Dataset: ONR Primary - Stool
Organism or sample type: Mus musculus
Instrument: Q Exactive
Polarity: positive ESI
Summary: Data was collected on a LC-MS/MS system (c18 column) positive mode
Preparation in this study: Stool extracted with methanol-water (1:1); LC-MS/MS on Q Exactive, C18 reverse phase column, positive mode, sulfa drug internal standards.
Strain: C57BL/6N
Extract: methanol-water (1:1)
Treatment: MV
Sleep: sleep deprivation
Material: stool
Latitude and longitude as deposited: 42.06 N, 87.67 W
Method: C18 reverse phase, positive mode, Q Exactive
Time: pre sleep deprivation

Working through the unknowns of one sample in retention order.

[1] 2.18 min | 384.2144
384.2117 100 C18H30N3O6+ precursor
366.2055 7
338.2087 37 C17H28N3O4+
293.1864 10 C16H25N2O3+
271.9397 6
179.1379 5
156.0764 5 C6H10N3O2+
129.1026 6 C6H13N2O+
116.0705 7 C5H10NO2+
110.0711 33 C5H8N3+
86.0965 28 C5H12N+
84.0809 21 C5H10N+
72.0810 11 C4H10N+
70.0656 25 C4H8N+
56.0495 4 C3H6N+
Best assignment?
Ion C18H30N3O6+, likely [M+H]+ of C18H29N3O6; structure open.
Ranked candidates for C18H29N3O6 [M+H]+: 0.15 CCCNC(=O)C1OC1C(=O)NC(C(=O)N1CCCC1C(=O)O)C(C)CC; 0.85 not listed

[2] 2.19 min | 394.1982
394.1948 7 C19H28N3O6+ precursor
281.1129 17 C13H17N2O5+
261.1596 8 C15H21N2O2+
251.1396 5 C13H19N2O3+
233.1649 46 C14H21N2O+
120.0808 96 C8H10N+
116.0704 6 C5H10NO2+
86.0965 100 C5H12N+
84.0809 5 C5H10N+
70.0656 4 C4H8N+
Identity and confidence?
Tentatively Ile-Phe-Asp, CCC(C)C(N)C(=O)NC(Cc1ccccc1)C(=O)NC(CC(=O)O)C(=O)O or a related isomer (C19H27N3O6, [M+H]+). Likely class: Carboxylic acids and derivatives.
Ranked candidates for C19H27N3O6 [M+H]+: 0.52 Ile-Phe-Asp, CCC(C)C(N)C(=O)NC(Cc1ccccc1)C(=O)NC(CC(=O)O)C(=O)O; 0.09 Leu-Phe-Asp, CC(C)CC(N)C(=O)NC(Cc1ccccc1)C(=O)NC(CC(=O)O)C(=O)O; 0.39 not listed

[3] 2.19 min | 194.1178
194.1174 100 C11H16NO2+ precursor
150.1277 3 C10H16N+
135.0440 62 C8H7O2+
133.1007 5 C10H13+
107.0489 5 C7H7O+
58.0655 17 C3H8N+
What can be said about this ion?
Tentatively (4-carboxyphenyl)methyl-trimethylazanium, C[N+](C)(C)Cc1ccc(C(=O)O)cc1 or a related isomer (C11H16NO2, [M]+).
Ranked candidates for C11H16NO2 [M]+: 0.49 (4-carboxyphenyl)methyl-trimethylazanium, C[N+](C)(C)Cc1ccc(C(=O)O)cc1; 0.06 (3-carboxyphenyl)methyl-trimethylazanium, C[N+](C)(C)Cc1cccc(C(=O)O)c1; 0.45 not listed

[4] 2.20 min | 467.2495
467.2507 100 C22H35N4O7+ precursor
425.2396 5 C20H33N4O6+
362.2086 14 C19H28N3O4+
325.7692 3
229.1182 4 C10H17N2O4+
201.1229 20 C9H17N2O3+
193.0979 19 C10H13N2O2+
155.1185 17 C8H15N2O+
142.0867 4 C7H12NO2+
136.0760 14 C8H10NO+
133.9810 3
102.0551 3 C4H8NO2+
86.0965 8 C5H12N+
84.0810 13 C5H10N+
84.0446 3 C4H6NO+
74.8732 2
72.0812 11 C4H10N+
70.0657 3 C4H8N+
Annotation?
Ion C22H35N4O7+, likely [M+H]+ of C22H34N4O7; structure open. This scan alone may not settle the call.

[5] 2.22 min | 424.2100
424.2065 12 C20H30N3O7+ precursor
243.1345 10 C11H19N2O4+
215.1399 26 C10H19N2O3+
184.9445 6
182.0804 10 C9H12NO3+
150.0912 7 C9H12NO+
143.1508 7
139.9541 6
136.0755 14 C8H10NO+
129.1023 15 C6H13N2O+
120.0812 6 C8H10N+
116.0705 11 C5H10NO2+
108.0443 8 C6H6NO+
102.0551 6 C4H8NO2+
86.0965 100 C5H12N+
84.0810 39 C5H10N+
84.0444 9 C4H6NO+
72.0810 31 C4H10N+
70.0654 38 C4H8N+
65.0687 6
53.9137 5
Best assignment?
Tentatively Ile-Glu-Tyr, CCC(C)C(N)C(=O)NC(CCC(=O)O)C(=O)NC(Cc1ccc(O)cc1)C(=O)O or a related isomer (C20H29N3O7, [M+H]+).
Ranked candidates for C20H29N3O7 [M+H]+: 0.06 Leu-Glu-Tyr, CC(C)CC(N)C(=O)NC(CCC(=O)O)C(=O)NC(Cc1ccc(O)cc1)C(=O)O; 0.06 Ile-Glu-Tyr, CCC(C)C(N)C(=O)NC(CCC(=O)O)C(=O)NC(Cc1ccc(O)cc1)C(=O)O; 0.88 not listed

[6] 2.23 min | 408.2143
324.2007 6
323.1959 18 C17H27N2O4+
295.1280 17 C14H19N2O5+
261.1593 9 C15H21N2O2+
233.1649 40 C14H21N2O+
164.1070 9 C10H14NO+
148.0603 10 C5H10NO4+
129.1028 5 C6H13N2O+
120.0808 76 C8H10N+
86.0965 100 C5H12N+
84.0810 9 C5H10N+
70.0654 9 C4H8N+
Best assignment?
Tentatively Leu-Phe-Glu, CC(C)CC(N)C(=O)NC(Cc1ccccc1)C(=O)NC(CCC(=O)O)C(=O)O or a related isomer (C20H29N3O6, [M+H]+). Likely class: Polypeptides.

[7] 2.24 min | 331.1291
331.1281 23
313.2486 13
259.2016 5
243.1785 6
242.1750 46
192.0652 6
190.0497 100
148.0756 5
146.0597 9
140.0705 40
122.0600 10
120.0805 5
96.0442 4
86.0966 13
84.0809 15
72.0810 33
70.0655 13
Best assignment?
Small ions: 122.0600 C7H8NO+, 86.0966 C5H12N+, 84.0809 C5H10N+, 72.0810 C4H10N+, 70.0655 C4H8N+.

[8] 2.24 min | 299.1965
299.1962 100 C15H27N2O4+ precursor
255.2055 3
240.1847 3
238.1405 5
235.1803 3 C14H23N2O+
194.1540 63 C12H20NO+
183.1133 5 C9H15N2O2+
138.0913 21 C8H12NO+
130.0865 4 C6H12NO2+
120.0808 4 C8H10N+
116.0707 4 C5H10NO2+
107.0489 3 C7H7O+
86.0965 12 C5H12N+
84.0808 17 C5H10N+
72.0809 4 C4H10N+
70.0655 10 C4H8N+
Identity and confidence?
Best ion formula, uncertain: C15H27N2O4+.

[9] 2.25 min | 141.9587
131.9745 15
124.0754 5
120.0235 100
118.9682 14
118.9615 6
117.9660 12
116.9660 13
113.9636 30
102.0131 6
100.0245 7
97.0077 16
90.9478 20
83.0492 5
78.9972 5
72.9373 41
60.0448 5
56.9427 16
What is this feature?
Reads as inorganic or metal-containing ion.

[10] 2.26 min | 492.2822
492.2805 100 C24H38N5O6+ precursor
467.9105 5
446.2778 12 C23H36N5O4+
401.2567 7 C22H33N4O3+
116.0702 6 C5H10NO2+
86.0964 22 C5H12N+
84.0809 5 C5H10N+
84.0444 5 C4H6NO+
72.0810 7 C4H10N+
70.0655 21 C4H8N+
Identity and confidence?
Best ion formula, uncertain: C24H38N5O6+. This scan alone may not settle the call.
Ranked candidates for C24H37N5O6 [M+H]+: 0.22 O=COCN1CCCN2CCN(CC(=O)O)CCCN(CC1)CC(Cc1ccc([N+](=O)[O-])cc1)C2; 0.78 not listed

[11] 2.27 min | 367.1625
350.1365 18 C16H20N3O6+
321.1851 4
281.1496 100 C14H21N2O4+
238.1447 23 C13H20NO3+
220.1339 15 C13H18NO2+
208.1179 4
207.1134 19 C11H15N2O2+
172.0972 6 C8H14NO3+
156.0780 5
150.0917 5 C9H12NO+
147.0920 19 C9H11N2+
138.0555 6 C7H8NO2+
130.0865 18 C6H12NO2+
129.1024 5 C6H13N2O+
120.0810 6 C8H10N+
110.0716 15 C5H8N3+
86.0969 16 C5H12N+
84.0808 44 C5H10N+
84.0447 6 C4H6NO+
72.0814 15 C4H10N+
70.0657 19 C4H8N+
What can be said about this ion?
Best ion formula, uncertain: C16H23N4O6+. This scan alone may not settle the call.

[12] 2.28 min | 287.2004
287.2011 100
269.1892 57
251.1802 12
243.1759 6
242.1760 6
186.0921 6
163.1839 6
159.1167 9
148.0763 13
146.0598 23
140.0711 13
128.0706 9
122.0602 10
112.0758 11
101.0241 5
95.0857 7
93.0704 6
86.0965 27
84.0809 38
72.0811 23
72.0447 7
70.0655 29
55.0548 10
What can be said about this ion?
Precursor loses H2O to 269.1892, 2 H2O to 251.1802. Small ions: 159.1167 C12H15+, 95.0857 C7H11+, 93.0704 C7H9+, 86.0965 C5H12N+, 84.0809 C5H10N+, 72.0811 C4H10N+, 72.0447 C3H6NO+, 70.0655 C4H8N+, 55.0548 C4H7+. Often a marker: 86.0965 (leucine or isoleucine immonium), 84.0809 (lysine or pipecolate immonium), 70.0655 (proline immonium); isomers are possible.

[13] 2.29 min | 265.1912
265.1902 63 C15H25N2O2+ precursor
220.1697 27 C14H22NO+
209.1291 28 C11H17N2O2+
204.1748 82 C14H22N+
204.1394 7 C13H18NO+
202.1590 25 C14H20N+
166.1218 6 C10H16NO+
164.1065 6 C10H14NO+
160.0319 5
148.1120 31 C10H14N+
144.0479 10
138.1278 8 C9H16N+
136.1122 22 C9H14N+
134.0963 7 C9H12N+
131.0491 10 C9H7O+
130.0861 31 C6H12NO2+
122.0710 58
121.0839 5
120.0807 21 C8H10N+
116.0705 9 C5H10NO2+
95.0850 6 C7H11+
93.0704 5 C7H9+
86.0967 9 C5H12N+
84.0809 100 C5H10N+
80.0496 9 C5H6N+
72.0810 7 C4H10N+
70.0655 18 C4H8N+
55.0548 5 C4H7+
What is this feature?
Best ion formula, uncertain: C15H25N2O2+. Likely class: Carboxylic acids and derivatives.

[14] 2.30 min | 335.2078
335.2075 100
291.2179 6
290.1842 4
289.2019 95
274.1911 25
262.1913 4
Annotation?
Precursor loses CH2O2 to 289.2019. Ranked ion formulas (unconfirmed): C17H27N4O3+ (score 0.86, explains 86%); C16H31O7+ (score 0.12, explains 36%). If right, neutral C17H26N4O3, [M+H]+. Under C17H27N4O3+: peaks explained: 291.2179 C16H27N4O+, 289.2019 C16H25N4O+, 274.1911 C16H24N3O+, 262.1913 C15H24N3O+.

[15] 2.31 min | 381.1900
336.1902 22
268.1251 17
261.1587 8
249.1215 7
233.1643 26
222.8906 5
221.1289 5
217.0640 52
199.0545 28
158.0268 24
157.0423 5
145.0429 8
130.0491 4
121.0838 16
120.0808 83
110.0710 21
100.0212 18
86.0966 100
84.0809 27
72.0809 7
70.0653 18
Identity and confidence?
Small ions: 120.0808 C8H10N+, 110.0710 C5H8N3+, 86.0966 C5H12N+, 84.0809 C5H10N+, 72.0809 C4H10N+, 70.0653 C4H8N+. Often a marker: 120.0808 (phenylalanine immonium), 110.0710 (histidine immonium), 86.0966 (leucine or isoleucine immonium); isomers are possible.

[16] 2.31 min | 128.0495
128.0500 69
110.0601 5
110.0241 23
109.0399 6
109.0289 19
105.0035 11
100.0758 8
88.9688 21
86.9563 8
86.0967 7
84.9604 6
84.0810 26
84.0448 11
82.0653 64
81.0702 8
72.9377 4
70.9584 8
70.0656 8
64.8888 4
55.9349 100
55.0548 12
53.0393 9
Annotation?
Composition C9H6N+; not identified further. Another ion of the same compound would help confirm this. Some main peaks are unassigned, so the spectrum may be mixed.

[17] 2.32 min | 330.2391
313.2480 7
231.1704 7 C11H23N2O3+
213.1598 19 C11H21N2O2+
185.1649 80 C10H21N2O+
86.0965 100 C5H12N+
84.0808 13 C5H10N+
72.0811 54 C4H10N+
70.0655 8 C4H8N+
Which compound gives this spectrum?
Ion C16H32N3O4+, likely [M+H]+ of C16H31N3O4; structure open.
Ranked candidates for C16H31N3O4 [M+H]+: 0.11 Leu-Val-Val, CC(C)CC(N)C(=O)NC(C(=O)NC(C(=O)O)C(C)C)C(C)C; 0.05 Ile-Val-Val, CCC(C)C(N)C(=O)NC(C(=O)NC(C(=O)O)C(C)C)C(C)C; 0.05 Val-Ile-Val, CCC(C)C(NC(=O)C(N)C(C)C)C(=O)NC(C(=O)O)C(C)C; 0.03 Val-Leu-Val, CC(C)CC(NC(=O)C(N)C(C)C)C(=O)NC(C(=O)O)C(C)C; 0.76 not listed

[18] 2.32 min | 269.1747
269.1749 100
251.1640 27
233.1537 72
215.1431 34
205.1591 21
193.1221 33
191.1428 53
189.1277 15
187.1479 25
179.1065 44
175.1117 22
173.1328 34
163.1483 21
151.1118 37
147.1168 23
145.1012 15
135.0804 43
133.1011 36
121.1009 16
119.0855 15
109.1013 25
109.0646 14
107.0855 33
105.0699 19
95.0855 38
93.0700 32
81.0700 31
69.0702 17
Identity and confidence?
Precursor loses H2O to 251.1640, 2 H2O to 233.1537, 3 H2O to 215.1431, CH2O2 + H2O to 205.1591. Small ions: 163.1483 C12H19+, 151.1118 C10H15O+, 147.1168 C11H15+, 135.0804 C9H11O+, 133.1011 C10H13+, 121.1009 C9H13+, 119.0855 C9H11+, 109.1013 C8H13+, 107.0855 C8H11+, 105.0699 C8H9+, 95.0855 C7H11+, 93.0700 C7H9+, 81.0700 C6H9+, 69.0702 C5H9+.

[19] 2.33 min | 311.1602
311.1604 100 C15H23N2O5+ precursor
293.1499 4 C15H21N2O4+
248.0245 2
211.1077 11 C10H15N2O3+
193.0972 9 C10H13N2O2+
147.0591 1
137.0433 1
136.0393 28 C7H6NO2+
112.0395 2 C5H6NO2+
101.0596 4 C5H9O2+
96.0446 2 C5H6NO+
84.0812 2 C5H10N+
83.0495 2 C5H7O+
55.0548 4 C4H7+
Best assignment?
Best ion formula, uncertain: C15H23N2O5+. This scan alone may not settle the call.
